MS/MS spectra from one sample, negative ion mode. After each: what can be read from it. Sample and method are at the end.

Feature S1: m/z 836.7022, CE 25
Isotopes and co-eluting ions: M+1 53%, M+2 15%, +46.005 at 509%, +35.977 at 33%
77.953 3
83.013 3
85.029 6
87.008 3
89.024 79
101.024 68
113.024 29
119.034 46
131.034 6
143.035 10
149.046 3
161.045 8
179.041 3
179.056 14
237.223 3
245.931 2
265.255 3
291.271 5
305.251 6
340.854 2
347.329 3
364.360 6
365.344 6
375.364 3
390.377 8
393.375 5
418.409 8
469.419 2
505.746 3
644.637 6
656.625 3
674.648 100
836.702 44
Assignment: Likely formula C50H95NO8 ([M-H]-, ion C50H94NO8-). Retention time: 845 s.

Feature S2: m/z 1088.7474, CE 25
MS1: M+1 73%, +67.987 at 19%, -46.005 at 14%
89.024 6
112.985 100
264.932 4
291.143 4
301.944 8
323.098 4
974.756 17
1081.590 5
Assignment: Tentative composition C56H105F3NO15-. Another ion of the same compound would help confirm this. Retention time: 845 s.

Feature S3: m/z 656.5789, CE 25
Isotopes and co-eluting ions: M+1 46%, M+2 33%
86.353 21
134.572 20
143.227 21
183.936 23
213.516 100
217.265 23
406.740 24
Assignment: Ion formula C40H79ClNO3-; adduct and structure open. Another ion of the same compound would help confirm this. Some main peaks are unassigned, so the spectrum may be mixed. Retention time: 845 s.

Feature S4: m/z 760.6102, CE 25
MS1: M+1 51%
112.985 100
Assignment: Ion formula C44H83NNaO7-; adduct and structure open. Another ion of the same compound would help confirm this. Retention time: 847 s.

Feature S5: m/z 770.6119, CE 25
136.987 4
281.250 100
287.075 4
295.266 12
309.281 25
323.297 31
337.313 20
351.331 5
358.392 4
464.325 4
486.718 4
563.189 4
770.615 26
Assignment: Tentative composition C44H85NO7P-. Retention time: 847 s.
Peak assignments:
- 770.615 C44H85NO7P- precursor
- 337.313 C22H41O2-
- 323.297 C21H39O2-
- 309.281 C20H37O2-
- 295.266 C19H35O2-
- 281.250 C18H33O2-

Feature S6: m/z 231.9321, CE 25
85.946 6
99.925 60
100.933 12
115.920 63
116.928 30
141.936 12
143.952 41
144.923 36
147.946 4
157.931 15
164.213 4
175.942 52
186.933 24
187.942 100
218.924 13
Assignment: Reads as inorganic or metal-containing ion. Retention time: 849 s.

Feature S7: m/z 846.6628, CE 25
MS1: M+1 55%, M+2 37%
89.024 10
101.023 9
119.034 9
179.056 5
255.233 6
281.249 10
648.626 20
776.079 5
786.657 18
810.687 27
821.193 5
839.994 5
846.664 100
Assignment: Likely formula C48H93NO8 ([M+Cl]-, ion C48H93ClNO8-). Retention time: 850 s.

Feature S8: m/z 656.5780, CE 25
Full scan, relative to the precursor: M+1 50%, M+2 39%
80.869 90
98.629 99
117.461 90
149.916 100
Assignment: Ion formula C40H79ClNO3-; adduct and structure open. Another ion of the same compound would help confirm this. Some main peaks are unassigned, so the spectrum may be mixed. Retention time: 852 s.

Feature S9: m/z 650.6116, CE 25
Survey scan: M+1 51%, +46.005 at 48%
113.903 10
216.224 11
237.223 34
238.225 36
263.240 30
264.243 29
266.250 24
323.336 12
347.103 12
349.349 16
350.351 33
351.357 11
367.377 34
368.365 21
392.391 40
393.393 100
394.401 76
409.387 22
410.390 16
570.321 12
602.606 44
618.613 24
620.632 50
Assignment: Tentative composition C41H80NO4-. Retention time: 852 s.

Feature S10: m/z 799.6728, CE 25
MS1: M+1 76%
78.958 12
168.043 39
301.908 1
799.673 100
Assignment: Ion formula C46H92N2O6P-; adduct and structure open. Retention time: 852 s.
Peak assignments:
- 799.673 C46H92N2O6P- precursor
- 168.043 C4H11NO4P-

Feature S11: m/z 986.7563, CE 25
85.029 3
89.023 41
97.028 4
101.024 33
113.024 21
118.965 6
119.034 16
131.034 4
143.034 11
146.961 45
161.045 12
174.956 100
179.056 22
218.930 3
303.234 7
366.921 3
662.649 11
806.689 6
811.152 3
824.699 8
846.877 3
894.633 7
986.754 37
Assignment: Tentative composition C55H104NO13-. The spectrum may be mixed. Retention time: 852 s.

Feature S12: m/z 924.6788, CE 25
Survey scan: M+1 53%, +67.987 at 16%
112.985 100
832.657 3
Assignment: Ion formula C50H95NNaO12-; adduct and structure open. Another ion of the same compound would help confirm this. Retention time: 852 s.

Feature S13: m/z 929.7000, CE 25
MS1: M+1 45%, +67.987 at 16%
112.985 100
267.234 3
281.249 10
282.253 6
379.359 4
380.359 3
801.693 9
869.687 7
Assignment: Tentative composition C49H99N2NaO10P-. Another ion of the same compound would help confirm this. Retention time: 853 s.

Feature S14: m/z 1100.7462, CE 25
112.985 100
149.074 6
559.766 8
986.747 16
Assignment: A weak lead: Hex2Cer 43:1;O2, C55H105NO13, [M+CF3COO]-. Another ion of the same compound would help confirm this. Retention time: 854 s.
Peak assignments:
- 112.985 C2F3O2-

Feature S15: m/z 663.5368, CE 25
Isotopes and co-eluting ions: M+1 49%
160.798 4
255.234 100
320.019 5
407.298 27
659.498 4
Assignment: Tentative composition C44H71O4-. This scan alone may not settle the call. Retention time: 854 s.
Peak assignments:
- 407.298 C28H39O2-
- 255.234 C16H31O2-

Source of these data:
Source: Homo sapiens
Acquired on: ABI Sciex 6600 TripleTOF
Preparation in this study: Cells washed with PBS, extracted with cold methanol/acetonitrile (1:1), dried, redissolved in acetonitrile/water; HILIC (BEH Amide) with ammonium acetate/hydroxide and acetonitrile gradient; AB Sciex 6600 TripleTOF, positive and negative modes.
Study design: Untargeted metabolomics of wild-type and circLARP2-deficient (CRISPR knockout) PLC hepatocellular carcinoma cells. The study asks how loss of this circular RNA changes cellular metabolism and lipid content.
Sample metadata: genotype: circLARP2 knockout; strain: PLC/PRF/5 (PLC) hepatocellular carcinoma cell line; material: Cultured cells; chromatography: HILIC; ACQUITY UPLC BEH Amide (100 x 2.1mm,1.7um)
Project: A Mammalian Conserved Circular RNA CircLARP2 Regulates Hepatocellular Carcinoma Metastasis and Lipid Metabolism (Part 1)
